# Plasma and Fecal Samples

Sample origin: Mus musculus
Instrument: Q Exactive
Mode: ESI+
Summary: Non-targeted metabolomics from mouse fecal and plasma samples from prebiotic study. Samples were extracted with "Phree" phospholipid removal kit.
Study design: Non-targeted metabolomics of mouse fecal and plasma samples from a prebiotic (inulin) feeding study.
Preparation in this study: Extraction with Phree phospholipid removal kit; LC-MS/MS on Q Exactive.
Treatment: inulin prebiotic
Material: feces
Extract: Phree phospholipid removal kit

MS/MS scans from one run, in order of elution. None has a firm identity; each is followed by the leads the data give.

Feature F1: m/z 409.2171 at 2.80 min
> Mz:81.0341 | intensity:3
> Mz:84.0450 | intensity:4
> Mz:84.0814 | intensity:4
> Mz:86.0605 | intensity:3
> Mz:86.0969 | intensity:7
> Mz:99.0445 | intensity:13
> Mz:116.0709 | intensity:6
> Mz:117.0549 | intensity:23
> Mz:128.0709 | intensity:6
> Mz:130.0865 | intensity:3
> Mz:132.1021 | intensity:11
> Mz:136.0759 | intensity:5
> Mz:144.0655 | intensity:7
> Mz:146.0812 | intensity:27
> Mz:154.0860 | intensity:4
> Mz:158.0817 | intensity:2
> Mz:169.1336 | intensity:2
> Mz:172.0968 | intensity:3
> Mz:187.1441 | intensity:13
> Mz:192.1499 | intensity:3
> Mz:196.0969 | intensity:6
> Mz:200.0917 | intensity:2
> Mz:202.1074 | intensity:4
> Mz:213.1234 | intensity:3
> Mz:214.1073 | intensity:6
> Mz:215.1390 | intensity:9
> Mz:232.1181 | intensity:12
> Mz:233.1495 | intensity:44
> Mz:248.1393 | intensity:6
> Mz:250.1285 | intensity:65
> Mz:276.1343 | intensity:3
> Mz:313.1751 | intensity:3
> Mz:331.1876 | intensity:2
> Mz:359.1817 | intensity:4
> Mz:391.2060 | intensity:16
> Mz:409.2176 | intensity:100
C17H33N2O9+; most likely C17H32N2O9 as [M+H]+. No structure assigned.
Peaks: 81.0341 C5H5O+ | 84.0450 C4H6NO+ | 84.0814 C5H10N+ | 86.0605 C4H8NO+ | 86.0969 C5H12N+ | 99.0445 C5H7O2+ | 116.0709 C5H10NO2+ | 117.0549 C5H9O3+ | 128.0709 C6H10NO2+ | 130.0865 C6H12NO2+ | 132.1021 C6H14NO2+ | 136.0759 C8H10NO+ | 144.0655 C6H10NO3+ | 146.0812 C6H12NO3+ | 154.0860 C8H12NO2+ | 172.0968 C8H14NO3+ | 187.1441 C9H19N2O2+ | 196.0969 C10H14NO3+ | 202.1074 C9H16NO4+ | 213.1234 C10H17N2O3+ | 214.1073 C10H16NO4+ | 215.1390 C10H19N2O3+ | 232.1181 C10H18NO5+ | 233.1495 C10H21N2O4+ | 250.1285 C10H20NO6+ | 313.1751 C15H25N2O5+ loss of C2H8O4 | 359.1817 C16H27N2O7+ loss of CH6O2 | 409.2176 C17H33N2O9+ precursor

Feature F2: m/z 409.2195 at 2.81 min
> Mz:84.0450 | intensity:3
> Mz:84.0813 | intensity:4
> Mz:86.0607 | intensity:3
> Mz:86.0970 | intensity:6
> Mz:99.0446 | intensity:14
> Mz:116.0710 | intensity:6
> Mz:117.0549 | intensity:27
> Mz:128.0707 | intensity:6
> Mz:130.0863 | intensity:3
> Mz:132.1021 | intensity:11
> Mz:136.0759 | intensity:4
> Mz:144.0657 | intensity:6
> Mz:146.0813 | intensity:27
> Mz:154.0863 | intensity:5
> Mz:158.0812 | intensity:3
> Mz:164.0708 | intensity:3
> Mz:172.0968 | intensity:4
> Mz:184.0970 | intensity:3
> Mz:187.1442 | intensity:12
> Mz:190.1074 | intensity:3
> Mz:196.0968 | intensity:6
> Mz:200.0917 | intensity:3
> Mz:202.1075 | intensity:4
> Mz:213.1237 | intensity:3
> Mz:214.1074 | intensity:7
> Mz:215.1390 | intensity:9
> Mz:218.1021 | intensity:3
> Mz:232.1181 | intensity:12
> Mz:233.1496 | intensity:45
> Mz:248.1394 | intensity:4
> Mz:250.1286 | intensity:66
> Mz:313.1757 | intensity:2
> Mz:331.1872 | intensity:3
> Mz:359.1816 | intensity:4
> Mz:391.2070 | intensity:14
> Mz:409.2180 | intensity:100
C17H33N2O9+; most likely C17H32N2O9 as [M+H]+. No structure assigned.
Peaks: 84.0450 C4H6NO+ | 84.0813 C5H10N+ | 86.0607 C4H8NO+ | 86.0970 C5H12N+ | 99.0446 C5H7O2+ | 116.0710 C5H10NO2+ | 117.0549 C5H9O3+ | 128.0707 C6H10NO2+ | 130.0863 C6H12NO2+ | 132.1021 C6H14NO2+ | 136.0759 C8H10NO+ | 144.0657 C6H10NO3+ | 146.0813 C6H12NO3+ | 154.0863 C8H12NO2+ | 158.0812 C7H12NO3+ | 172.0968 C8H14NO3+ | 187.1442 C9H19N2O2+ | 190.1074 C8H16NO4+ | 196.0968 C10H14NO3+ | 200.0917 C9H14NO4+ | 202.1075 C9H16NO4+ | 213.1237 C10H17N2O3+ | 214.1074 C10H16NO4+ | 215.1390 C10H19N2O3+ | 218.1021 C9H16NO5+ | 232.1181 C10H18NO5+ | 233.1496 C10H21N2O4+ | 250.1286 C10H20NO6+ | 331.1872 C15H27N2O6+ loss of C2H6O3 | 359.1816 C16H27N2O7+ loss of CH6O2 | 391.2070 C17H31N2O8+ loss of H2O | 409.2180 C17H33N2O9+ precursor

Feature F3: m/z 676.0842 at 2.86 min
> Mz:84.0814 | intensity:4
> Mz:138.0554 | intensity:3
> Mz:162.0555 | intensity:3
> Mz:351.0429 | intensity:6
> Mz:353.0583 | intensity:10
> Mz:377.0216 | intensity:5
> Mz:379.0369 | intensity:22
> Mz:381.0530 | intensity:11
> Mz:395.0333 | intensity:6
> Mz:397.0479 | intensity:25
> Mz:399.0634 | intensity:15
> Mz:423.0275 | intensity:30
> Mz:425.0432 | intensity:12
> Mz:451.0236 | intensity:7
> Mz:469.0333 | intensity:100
Tentative formulas, best first: C21H26NO24+ 0.62. Assuming C21H26NO24+: assigned ions: 469.0333 C11H17O20+, 425.0432 C10H17O18+, 423.0275 C10H15O18+, 399.0634 C9H19O17+, 397.0479 C9H17O17+, 381.0530 C9H17O16+, 379.0369 C9H15O16+, 377.0216 C9H13O16+, 353.0583 C8H17O15+, 84.0814 C5H10N+.

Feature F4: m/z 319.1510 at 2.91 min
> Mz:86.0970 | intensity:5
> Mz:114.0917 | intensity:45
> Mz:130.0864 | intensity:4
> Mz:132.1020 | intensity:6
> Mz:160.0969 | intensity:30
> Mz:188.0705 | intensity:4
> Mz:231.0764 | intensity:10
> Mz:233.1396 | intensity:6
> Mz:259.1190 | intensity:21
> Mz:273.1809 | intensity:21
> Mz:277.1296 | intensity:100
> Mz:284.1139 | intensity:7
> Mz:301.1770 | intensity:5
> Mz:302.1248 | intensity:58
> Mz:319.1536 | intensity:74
Ion formula probably C14H19N6O3+.
Peaks: 86.0970 C5H12N+ | 114.0917 C6H12NO+ | 130.0864 C6H12NO2+ | 132.1020 C6H14NO2+ | 160.0969 C7H14NO3+ | 231.0764 C12H11N2O3+ loss of C2H8N4 | 233.1396 C12H17N4O+ loss of C2H2N2O2 | 259.1190 C13H15N4O2+ loss of CH4N2O | 277.1296 C13H17N4O3+ loss of CH2N2 | 284.1139 C14H14N5O2+ loss of H2O + NH3 | 302.1248 C14H16N5O3+ loss of NH3 | 319.1536 C14H19N6O3+ precursor

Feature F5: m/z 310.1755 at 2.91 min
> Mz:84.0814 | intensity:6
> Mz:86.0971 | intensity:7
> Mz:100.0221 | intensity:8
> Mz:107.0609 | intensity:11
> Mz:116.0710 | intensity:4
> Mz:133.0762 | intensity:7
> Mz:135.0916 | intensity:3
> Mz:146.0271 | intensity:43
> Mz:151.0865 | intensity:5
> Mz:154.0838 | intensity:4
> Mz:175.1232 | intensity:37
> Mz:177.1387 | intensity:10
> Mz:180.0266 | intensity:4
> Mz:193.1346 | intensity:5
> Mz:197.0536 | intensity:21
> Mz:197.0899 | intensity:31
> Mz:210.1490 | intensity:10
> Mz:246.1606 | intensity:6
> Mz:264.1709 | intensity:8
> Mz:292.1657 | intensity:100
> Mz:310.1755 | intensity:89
Ion formula probably C15H24N3O4+.
Peaks: 84.0814 C5H10N+ | 86.0971 C5H12N+ | 107.0609 C6H7N2+ | 133.0762 C8H9N2+ | 151.0865 C8H11N2O+ | 175.1232 C11H15N2+ | 177.1387 C11H17N2+ | 193.1346 C11H17N2O+ | 210.1490 C12H20NO2+ | 246.1606 C14H20N3O+ loss of CH2O2 + H2O | 264.1709 C14H22N3O2+ loss of CH2O2 | 292.1657 C15H22N3O3+ loss of H2O | 310.1755 C15H24N3O4+ precursor

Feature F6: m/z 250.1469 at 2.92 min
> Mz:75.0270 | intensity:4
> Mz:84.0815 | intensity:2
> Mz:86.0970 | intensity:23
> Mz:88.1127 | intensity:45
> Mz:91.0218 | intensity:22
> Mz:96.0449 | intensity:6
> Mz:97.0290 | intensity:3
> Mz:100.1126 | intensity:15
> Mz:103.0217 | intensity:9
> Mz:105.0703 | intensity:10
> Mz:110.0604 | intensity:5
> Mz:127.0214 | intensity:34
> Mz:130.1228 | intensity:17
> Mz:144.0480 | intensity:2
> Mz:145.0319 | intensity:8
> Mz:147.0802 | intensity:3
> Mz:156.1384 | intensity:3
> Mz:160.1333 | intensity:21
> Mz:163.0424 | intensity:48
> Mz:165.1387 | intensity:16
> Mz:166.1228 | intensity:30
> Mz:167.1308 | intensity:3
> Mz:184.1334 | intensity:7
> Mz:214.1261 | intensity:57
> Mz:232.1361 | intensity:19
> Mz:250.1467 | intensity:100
Tentative formulas, best first: C11H24NO3S+ 0.88. Top candidate: [M+H]+ of C11H23NO3S. Assuming C11H24NO3S+: peaks explained: 232.1361 C11H22NO2S+, 214.1261 C11H20NOS+, 184.1334 C10H18NO2+, 166.1228 C10H16NO+, 163.0424 C6H11O3S+, 160.1333 C8H18NO2+, 156.1384 C9H18NO+, 130.1228 C7H16NO+, 127.0214 C6H7OS+, 110.0604 C6H8NO+, 105.0703 C8H9+, 103.0217 C4H7OS+, 100.1126 C6H14N+, 97.0290 C5H5O2+, 96.0449 C5H6NO+, 91.0218 C3H7OS+, 88.1127 C5H14N+, 86.0970 C5H12N+, 75.0270 C3H7S+. Losses from the precursor: H2O to 232.1361, 2 H2O to 214.1261.

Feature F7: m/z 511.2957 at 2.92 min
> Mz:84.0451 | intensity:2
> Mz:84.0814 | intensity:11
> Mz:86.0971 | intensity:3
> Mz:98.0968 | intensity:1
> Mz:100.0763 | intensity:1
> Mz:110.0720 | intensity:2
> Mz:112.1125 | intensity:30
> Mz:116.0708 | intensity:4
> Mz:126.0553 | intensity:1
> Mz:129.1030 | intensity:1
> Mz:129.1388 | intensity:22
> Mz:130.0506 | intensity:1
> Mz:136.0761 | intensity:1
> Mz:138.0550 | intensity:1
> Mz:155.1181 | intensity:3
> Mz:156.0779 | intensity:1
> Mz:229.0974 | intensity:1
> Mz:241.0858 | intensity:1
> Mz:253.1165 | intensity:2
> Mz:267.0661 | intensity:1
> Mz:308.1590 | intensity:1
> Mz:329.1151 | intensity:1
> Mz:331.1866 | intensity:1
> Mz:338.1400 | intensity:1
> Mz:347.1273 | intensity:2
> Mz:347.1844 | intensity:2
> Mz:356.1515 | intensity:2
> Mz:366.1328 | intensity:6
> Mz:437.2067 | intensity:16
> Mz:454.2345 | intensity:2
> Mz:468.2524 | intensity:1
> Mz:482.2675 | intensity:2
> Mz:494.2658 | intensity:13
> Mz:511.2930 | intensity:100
Low-mass fragments fit 155.1181 C8H15N2O+, 129.1388 C7H17N2+, 116.0708 C5H10NO2+, 112.1125 C7H14N+, 86.0971 C5H12N+, 84.0814 C5H10N+, 84.0451 C4H6NO+. Possible markers: 84.0814 (lysine or pipecolate immonium).

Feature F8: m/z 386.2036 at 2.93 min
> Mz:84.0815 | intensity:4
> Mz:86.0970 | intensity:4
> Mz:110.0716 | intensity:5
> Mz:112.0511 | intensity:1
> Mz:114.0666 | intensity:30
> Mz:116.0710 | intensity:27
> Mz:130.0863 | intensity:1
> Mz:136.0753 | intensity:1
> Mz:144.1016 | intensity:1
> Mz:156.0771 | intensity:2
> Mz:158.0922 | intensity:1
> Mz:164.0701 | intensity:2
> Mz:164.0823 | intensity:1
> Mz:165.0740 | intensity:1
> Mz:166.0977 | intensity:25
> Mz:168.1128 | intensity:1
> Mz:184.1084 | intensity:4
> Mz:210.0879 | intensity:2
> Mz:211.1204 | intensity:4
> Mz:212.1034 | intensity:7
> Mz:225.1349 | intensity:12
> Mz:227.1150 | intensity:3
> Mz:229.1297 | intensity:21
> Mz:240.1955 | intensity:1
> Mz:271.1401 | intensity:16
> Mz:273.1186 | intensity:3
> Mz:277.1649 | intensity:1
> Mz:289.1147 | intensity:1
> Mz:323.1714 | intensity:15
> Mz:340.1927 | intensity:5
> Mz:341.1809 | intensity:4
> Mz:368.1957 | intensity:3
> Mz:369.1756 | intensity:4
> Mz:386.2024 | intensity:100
C16H28N5O6+; most likely C16H27N5O6 as [M+H]+. No structure assigned. Likely class: Carboxylic acids and derivatives.
Peaks: 84.0815 C5H10N+ | 86.0970 C5H12N+ | 110.0716 C5H8N3+ | 114.0666 C4H8N3O+ | 116.0710 C5H10NO2+ | 130.0863 C6H12NO2+ | 136.0753 C8H10NO+ | 144.1016 C7H14NO2+ | 156.0771 C6H10N3O2+ | 158.0922 C6H12N3O2+ | 164.0701 C9H10NO2+ | 166.0977 C8H12N3O+ | 168.1128 C8H14N3O+ | 184.1084 C8H14N3O2+ | 210.0879 C9H12N3O3+ | 211.1204 C11H17NO3+• | 212.1034 C9H14N3O3+ | 225.1349 C10H17N4O2+ | 227.1150 C9H15N4O3+ | 229.1297 C9H17N4O3+ | 271.1401 C11H19N4O4+ | 273.1186 C10H17N4O5+ | 323.1714 C15H23N4O4+ loss of CH5NO2 | 386.2024 C16H28N5O6+ precursor

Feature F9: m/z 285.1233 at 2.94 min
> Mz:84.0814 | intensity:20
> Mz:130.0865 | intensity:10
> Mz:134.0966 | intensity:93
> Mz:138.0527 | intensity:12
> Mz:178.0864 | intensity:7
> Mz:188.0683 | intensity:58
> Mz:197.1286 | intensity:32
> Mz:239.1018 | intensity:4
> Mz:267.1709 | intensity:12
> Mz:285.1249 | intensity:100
Ion formula probably C16H17N2O3+. Another ion of the same compound would help confirm this.
Peaks: 84.0814 C5H10N+ | 130.0865 C6H12NO2+ | 134.0966 C9H12N+ | 178.0864 C10H12NO2+ | 285.1249 C16H17N2O3+ precursor

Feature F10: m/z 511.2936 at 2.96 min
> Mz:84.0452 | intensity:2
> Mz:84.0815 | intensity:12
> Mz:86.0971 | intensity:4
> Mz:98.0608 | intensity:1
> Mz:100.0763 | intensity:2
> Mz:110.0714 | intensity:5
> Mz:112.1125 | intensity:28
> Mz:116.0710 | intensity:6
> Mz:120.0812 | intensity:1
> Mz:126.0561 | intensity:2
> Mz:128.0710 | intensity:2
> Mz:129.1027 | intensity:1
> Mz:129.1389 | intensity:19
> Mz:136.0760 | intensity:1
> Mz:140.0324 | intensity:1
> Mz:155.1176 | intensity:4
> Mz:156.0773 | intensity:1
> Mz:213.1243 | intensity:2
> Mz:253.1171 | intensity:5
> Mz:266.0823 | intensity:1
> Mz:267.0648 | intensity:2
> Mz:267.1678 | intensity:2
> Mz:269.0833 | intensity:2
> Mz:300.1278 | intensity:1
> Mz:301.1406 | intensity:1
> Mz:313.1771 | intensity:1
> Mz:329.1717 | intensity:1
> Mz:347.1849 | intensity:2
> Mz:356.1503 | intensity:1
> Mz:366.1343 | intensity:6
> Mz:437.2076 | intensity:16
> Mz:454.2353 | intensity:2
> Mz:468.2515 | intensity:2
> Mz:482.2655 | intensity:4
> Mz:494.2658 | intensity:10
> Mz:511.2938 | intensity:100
Tentative formulas, best first: C28H39N4O5+ 0.16. Low-mass fragments fit 129.1389 C7H17N2+, 128.0710 C6H10NO2+, 116.0710 C5H10NO2+, 112.1125 C7H14N+, 110.0714 C5H8N3+, 100.0763 C5H10NO+, 86.0971 C5H12N+, 84.0815 C5H10N+, 84.0452 C4H6NO+. Possible markers: 110.0714 (histidine immonium), 84.0815 (lysine or pipecolate immonium).

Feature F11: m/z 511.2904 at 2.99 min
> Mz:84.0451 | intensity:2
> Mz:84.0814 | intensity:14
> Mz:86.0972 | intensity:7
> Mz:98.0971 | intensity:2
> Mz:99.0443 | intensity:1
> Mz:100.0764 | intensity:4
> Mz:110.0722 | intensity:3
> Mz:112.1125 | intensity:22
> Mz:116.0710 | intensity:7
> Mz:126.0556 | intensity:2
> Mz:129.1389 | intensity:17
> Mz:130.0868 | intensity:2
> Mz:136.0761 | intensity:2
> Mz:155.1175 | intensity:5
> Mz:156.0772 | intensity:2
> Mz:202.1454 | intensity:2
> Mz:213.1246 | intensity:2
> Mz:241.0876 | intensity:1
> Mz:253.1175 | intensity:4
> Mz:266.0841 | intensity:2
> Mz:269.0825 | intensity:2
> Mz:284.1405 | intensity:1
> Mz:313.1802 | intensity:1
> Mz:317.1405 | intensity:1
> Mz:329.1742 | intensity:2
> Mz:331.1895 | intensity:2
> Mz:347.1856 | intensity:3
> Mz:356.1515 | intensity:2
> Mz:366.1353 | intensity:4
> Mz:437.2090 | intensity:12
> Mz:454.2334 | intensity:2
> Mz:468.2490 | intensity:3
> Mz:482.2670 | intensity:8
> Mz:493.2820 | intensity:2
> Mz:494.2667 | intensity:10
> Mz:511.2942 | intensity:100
Tentative formulas, best first: C28H39N4O5+ 0.46. Low-mass fragments fit 136.0761 C8H10NO+, 130.0868 C6H12NO2+, 129.1389 C7H17N2+, 126.0556 C6H8NO2+, 116.0710 C5H10NO2+, 112.1125 C7H14N+, 100.0764 C5H10NO+, 99.0443 C5H7O2+, 98.0971 C6H12N+, 86.0972 C5H12N+, 84.0814 C5H10N+, 84.0451 C4H6NO+. Possible markers: 86.0972 (leucine or isoleucine immonium), 84.0814 (lysine or pipecolate immonium).

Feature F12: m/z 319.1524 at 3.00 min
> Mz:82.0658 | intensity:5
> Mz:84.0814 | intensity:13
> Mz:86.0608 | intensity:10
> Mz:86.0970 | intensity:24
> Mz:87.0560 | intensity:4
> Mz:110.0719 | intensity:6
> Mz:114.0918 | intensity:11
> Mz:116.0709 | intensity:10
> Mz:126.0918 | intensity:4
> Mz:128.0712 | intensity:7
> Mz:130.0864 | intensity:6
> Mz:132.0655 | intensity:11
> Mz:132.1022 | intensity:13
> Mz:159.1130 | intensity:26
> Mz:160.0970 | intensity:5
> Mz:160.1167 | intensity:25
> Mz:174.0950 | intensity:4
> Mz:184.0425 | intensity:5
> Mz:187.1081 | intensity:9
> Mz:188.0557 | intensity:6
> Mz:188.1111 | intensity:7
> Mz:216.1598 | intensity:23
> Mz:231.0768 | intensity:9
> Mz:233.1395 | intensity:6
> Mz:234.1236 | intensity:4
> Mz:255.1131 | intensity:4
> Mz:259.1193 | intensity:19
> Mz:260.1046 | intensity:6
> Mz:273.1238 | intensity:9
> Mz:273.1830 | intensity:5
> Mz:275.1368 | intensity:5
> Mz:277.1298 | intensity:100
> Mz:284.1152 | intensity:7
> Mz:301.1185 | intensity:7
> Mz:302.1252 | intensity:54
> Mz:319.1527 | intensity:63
Tentative formulas, best first: C14H19N6O3+ 0.43. Losses from the precursor: NH3 to 302.1252. Low-mass fragments fit 159.1130 C7H15N2O2+, 132.1022 C6H14NO2+, 132.0655 C5H10NO3+, 130.0864 C6H12NO2+, 128.0712 C6H10NO2+, 116.0709 C5H10NO2+, 114.0918 C6H12NO+, 86.0970 C5H12N+, 86.0608 C4H8NO+, 84.0814 C5H10N+. Possible markers: 86.0970 (leucine or isoleucine immonium).

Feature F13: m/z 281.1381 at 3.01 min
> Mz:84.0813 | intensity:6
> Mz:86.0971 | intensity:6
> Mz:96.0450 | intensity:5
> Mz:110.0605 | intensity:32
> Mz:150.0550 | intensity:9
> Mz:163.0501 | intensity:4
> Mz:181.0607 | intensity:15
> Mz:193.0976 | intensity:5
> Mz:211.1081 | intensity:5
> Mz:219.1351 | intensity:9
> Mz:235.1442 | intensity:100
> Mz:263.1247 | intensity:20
Ion formula probably C15H21O5+. This spectrum alone may not be enough to confirm it.

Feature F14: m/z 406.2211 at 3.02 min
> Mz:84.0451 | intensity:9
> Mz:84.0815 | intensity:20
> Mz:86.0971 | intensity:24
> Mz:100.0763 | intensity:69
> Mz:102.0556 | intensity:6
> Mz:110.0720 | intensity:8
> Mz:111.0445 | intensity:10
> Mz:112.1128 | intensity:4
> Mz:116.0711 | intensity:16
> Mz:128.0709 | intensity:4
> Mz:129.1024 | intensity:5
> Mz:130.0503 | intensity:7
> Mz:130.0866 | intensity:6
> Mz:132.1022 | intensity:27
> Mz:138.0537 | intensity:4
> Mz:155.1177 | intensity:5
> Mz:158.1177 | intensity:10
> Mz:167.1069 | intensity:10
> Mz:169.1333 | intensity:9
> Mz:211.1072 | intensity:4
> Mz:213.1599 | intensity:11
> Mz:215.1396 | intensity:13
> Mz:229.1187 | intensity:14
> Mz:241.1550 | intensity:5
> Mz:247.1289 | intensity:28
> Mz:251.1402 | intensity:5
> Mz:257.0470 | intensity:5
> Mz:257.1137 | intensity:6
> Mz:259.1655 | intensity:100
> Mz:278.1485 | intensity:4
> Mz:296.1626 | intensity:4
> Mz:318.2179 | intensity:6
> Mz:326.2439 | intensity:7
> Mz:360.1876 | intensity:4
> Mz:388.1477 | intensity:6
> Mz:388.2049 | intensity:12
C17H32N3O8+; most likely C17H31N3O8 as [M+H]+. No structure assigned.
Peaks: 84.0451 C4H6NO+ | 84.0815 C5H10N+ | 86.0971 C5H12N+ | 100.0763 C5H10NO+ | 102.0556 C4H8NO2+ | 110.0720 C5H8N3+ | 111.0445 C6H7O2+ | 112.1128 C7H14N+ | 116.0711 C5H10NO2+ | 129.1024 C6H13N2O+ | 130.0503 C5H8NO3+ | 130.0866 C6H12NO2+ | 132.1022 C6H14NO2+ | 155.1177 C8H15N2O+ | 158.1177 C8H16NO2+ | 167.1069 C10H15O2+ | 169.1333 C9H17N2O+ | 211.1072 C10H15N2O3+ | 213.1599 C11H21N2O2+ | 215.1396 C10H19N2O3+ | 229.1187 C10H17N2O4+ | 241.1550 C12H21N2O3+ | 247.1289 C10H19N2O5+ | 257.1137 C11H17N2O5+ | 259.1655 C12H23N2O4+

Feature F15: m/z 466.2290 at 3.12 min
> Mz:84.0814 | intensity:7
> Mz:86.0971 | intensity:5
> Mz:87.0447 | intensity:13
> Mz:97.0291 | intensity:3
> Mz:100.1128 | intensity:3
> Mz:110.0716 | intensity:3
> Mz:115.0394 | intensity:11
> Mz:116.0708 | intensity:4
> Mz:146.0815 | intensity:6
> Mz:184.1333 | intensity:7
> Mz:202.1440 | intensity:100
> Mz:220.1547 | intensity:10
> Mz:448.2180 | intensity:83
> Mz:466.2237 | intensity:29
Tentative formulas, best first: C20H36NO11+ 0.84. Top candidate: [M+H]+ of C20H35NO11. Assuming C20H36NO11+: main product ions: 448.2180 C20H34NO10+, 220.1547 C10H22NO4+, 202.1440 C10H20NO3+, 184.1333 C10H18NO2+, 146.0815 C6H12NO3+, 116.0708 C5H10NO2+, 115.0394 C5H7O3+, 87.0447 C4H7O2+, 86.0971 C5H12N+, 84.0814 C5H10N+. Losses from the precursor: H2O to 448.2180.

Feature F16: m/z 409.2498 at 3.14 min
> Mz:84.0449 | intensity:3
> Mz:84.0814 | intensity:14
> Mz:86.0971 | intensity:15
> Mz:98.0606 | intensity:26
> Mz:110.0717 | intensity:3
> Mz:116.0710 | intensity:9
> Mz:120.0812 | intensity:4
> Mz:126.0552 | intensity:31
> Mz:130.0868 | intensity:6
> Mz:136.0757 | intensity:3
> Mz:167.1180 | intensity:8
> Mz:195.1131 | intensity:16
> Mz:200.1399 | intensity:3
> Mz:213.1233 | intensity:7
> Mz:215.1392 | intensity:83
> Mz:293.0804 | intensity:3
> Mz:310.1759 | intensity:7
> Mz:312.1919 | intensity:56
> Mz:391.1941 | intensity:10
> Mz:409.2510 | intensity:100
Low-mass fragments fit 130.0868 C6H12NO2+, 126.0552 C6H8NO2+, 120.0812 C8H10N+, 116.0710 C5H10NO2+, 98.0606 C5H8NO+, 86.0971 C5H12N+, 84.0814 C5H10N+. Possible markers: 86.0971 (leucine or isoleucine immonium), 84.0814 (lysine or pipecolate immonium).
